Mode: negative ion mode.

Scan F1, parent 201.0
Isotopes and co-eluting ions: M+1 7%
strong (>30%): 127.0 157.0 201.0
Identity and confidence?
Ion formula C7H5O7-; adduct and structure open. This ion alone may not settle the call. Retention time: 25 s.

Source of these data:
Sample origin: Asparagopsis taxiformis
Mass spectrometer: Bruker timsTOF
Sample metadata: material: gametophyte thalli; sampling year: 2023; extract: crude extract; time: Winter; temp: 17; sample source: sample
Data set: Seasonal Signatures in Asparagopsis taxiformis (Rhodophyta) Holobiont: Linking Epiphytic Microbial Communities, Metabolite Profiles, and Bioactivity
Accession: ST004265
